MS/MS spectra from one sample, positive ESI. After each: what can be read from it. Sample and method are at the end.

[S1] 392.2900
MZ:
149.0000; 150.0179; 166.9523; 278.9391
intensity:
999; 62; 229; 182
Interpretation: Likely siloxane background ion. This scan alone may not settle the call. (p = 0.93). RT 2.3 min.

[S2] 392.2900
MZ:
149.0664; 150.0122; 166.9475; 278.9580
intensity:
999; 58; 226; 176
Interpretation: Likely siloxane background ion. This scan alone may not settle the call. (p = 0.93). RT 2.3 min.

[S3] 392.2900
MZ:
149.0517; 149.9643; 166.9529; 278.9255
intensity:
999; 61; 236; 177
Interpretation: Likely siloxane background ion. (p = 0.95). RT 2.3 min.

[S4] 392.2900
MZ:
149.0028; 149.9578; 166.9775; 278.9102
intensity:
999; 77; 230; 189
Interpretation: Likely siloxane background ion. This scan alone may not settle the call. (p = 0.93). RT 2.3 min.

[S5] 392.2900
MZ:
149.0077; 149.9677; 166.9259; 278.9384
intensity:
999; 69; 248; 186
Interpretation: Likely siloxane background ion. This scan alone may not settle the call. (p = 0.93). RT 2.4 min.

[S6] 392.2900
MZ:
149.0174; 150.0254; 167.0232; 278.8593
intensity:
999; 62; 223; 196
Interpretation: Likely siloxane background ion. This scan alone may not settle the call. (p = 0.93). RT 2.4 min.

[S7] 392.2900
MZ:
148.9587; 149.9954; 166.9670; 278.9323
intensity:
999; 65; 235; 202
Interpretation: Likely siloxane background ion. This scan alone may not settle the call. (p = 0.93). RT 2.4 min.

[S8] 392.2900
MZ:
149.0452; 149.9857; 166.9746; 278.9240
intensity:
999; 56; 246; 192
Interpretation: Likely siloxane background ion. (p = 0.95). RT 2.4 min.

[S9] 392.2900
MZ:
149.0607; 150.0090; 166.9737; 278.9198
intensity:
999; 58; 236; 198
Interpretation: Likely siloxane background ion. This scan alone may not settle the call. (p = 0.93). RT 2.4 min.

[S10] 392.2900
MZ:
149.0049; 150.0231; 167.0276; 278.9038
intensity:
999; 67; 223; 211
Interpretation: Likely siloxane background ion. This scan alone may not settle the call. (p = 0.93). RT 2.5 min.

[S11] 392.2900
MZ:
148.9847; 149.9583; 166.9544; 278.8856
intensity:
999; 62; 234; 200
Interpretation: Likely siloxane background ion. This scan alone may not settle the call. (p = 0.93). RT 2.5 min.

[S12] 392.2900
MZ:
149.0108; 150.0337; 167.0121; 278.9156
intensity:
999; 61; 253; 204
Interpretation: Likely siloxane background ion. This scan alone may not settle the call. (p = 0.93). RT 2.5 min.

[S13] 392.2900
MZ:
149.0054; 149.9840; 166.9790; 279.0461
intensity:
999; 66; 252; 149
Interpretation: Likely siloxane background ion. This scan alone may not settle the call. (p = 0.93). RT 2.5 min.

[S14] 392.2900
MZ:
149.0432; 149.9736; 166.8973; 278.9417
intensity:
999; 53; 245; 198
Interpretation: Likely siloxane background ion. This scan alone may not settle the call. (p = 0.93). RT 2.5 min.

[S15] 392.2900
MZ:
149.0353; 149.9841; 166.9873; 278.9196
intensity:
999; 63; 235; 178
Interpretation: Likely siloxane background ion. This scan alone may not settle the call. (p = 0.93). RT 2.6 min.

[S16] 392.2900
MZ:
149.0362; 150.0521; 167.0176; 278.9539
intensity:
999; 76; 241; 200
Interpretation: Likely siloxane background ion. This scan alone may not settle the call. (p = 0.93). RT 2.6 min.

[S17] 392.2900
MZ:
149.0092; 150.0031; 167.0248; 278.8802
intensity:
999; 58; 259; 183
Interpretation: Likely siloxane background ion. This scan alone may not settle the call. (p = 0.93). RT 2.6 min.

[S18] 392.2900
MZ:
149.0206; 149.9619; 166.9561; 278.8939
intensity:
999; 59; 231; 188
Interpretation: Likely siloxane background ion. This scan alone may not settle the call. (p = 0.93). RT 2.6 min.

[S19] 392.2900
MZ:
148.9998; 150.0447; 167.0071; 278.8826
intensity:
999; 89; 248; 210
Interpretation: Likely siloxane background ion. This scan alone may not settle the call. (p = 0.93). RT 2.7 min.

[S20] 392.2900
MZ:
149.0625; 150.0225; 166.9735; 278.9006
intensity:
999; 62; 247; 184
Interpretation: Likely siloxane background ion. This scan alone may not settle the call. (p = 0.93). RT 2.7 min.

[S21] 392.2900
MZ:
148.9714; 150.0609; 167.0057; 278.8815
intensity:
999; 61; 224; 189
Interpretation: Likely siloxane background ion. This scan alone may not settle the call. (p = 0.93). RT 2.7 min.

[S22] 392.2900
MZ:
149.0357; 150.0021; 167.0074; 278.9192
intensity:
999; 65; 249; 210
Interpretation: Likely siloxane background ion. This scan alone may not settle the call. (p = 0.93). RT 2.7 min.

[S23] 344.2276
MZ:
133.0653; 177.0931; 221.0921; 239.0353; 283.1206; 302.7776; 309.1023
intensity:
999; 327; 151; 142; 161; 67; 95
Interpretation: Tentatively heptaethylene glycol, OCCOCCOCCOCCOCCOCCOCCO (C14H30O8, [M+NH4]+). This scan alone may not settle the call. (p = 0.60). RT 8.1 min.
Structure candidates for C14H30O8 [M+NH4]+, most likely first: heptaethylene glycol, OCCOCCOCCOCCOCCOCCOCCO (0.60) | something else (0.40)
Peaks: 133.0653: C9H9O+

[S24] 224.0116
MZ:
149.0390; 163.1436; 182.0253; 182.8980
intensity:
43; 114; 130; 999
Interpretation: Likely inorganic or metal-containing ion. This scan alone may not settle the call. (p = 0.77). RT 10.5 min.

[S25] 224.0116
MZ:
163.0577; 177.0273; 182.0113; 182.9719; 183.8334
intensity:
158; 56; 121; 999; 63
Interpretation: Likely inorganic or metal-containing ion. This scan alone may not settle the call. (p = 0.77). RT 10.5 min.

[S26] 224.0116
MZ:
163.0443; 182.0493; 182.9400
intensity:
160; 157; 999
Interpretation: Likely inorganic or metal-containing ion. This scan alone may not settle the call. (p = 0.77). RT 10.5 min.

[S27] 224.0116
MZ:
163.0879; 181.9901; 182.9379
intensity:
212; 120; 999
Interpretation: Likely inorganic or metal-containing ion. This scan alone may not settle the call. (p = 0.77). RT 10.6 min.

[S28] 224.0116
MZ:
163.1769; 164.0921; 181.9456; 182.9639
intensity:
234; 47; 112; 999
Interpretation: Likely inorganic or metal-containing ion. This scan alone may not settle the call. (p = 0.77). RT 10.6 min.

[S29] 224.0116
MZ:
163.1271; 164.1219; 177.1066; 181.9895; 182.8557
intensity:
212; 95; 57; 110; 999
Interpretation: Likely inorganic or metal-containing ion. This scan alone may not settle the call. (p = 0.78). RT 10.6 min.

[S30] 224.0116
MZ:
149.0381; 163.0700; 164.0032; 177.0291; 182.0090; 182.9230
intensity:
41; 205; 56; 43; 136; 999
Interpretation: Likely inorganic or metal-containing ion. This scan alone may not settle the call. (p = 0.78). RT 10.6 min.

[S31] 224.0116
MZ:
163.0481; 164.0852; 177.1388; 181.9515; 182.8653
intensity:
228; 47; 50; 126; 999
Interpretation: Likely inorganic or metal-containing ion. This scan alone may not settle the call. (p = 0.77). RT 10.6 min.

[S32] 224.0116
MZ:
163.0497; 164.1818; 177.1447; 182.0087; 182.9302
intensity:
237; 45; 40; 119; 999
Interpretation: Likely inorganic or metal-containing ion. This scan alone may not settle the call. (p = 0.78). RT 10.7 min.

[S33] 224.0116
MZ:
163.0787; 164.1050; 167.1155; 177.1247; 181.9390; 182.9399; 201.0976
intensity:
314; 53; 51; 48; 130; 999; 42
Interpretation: Likely inorganic or metal-containing ion. This scan alone may not settle the call. (p = 0.75). RT 10.7 min.

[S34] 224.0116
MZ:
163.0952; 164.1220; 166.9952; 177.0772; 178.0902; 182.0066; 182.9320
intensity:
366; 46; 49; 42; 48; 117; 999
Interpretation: Likely inorganic or metal-containing ion. This scan alone may not settle the call. (p = 0.77). RT 10.7 min.

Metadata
Species: Thalassiosira pseudonana
Instrument: Thermo Scientific LTQ FT Ultra
Study design: The study characterizes dissolved organic matter produced by the diatom Thalassiosira pseudonana using untargeted metabolomics. It profiles both intracellular (endo) and extracellular (exo) metabolites.
This injection: extract: 90:10 water:acetonitrile; method: reverse phase LC, LTQ FT Ultra, ESI positive
Project: MetaboLights MTBLS144 - GNPS Dissolved organic matter produced by Thalassiosira pseudonana
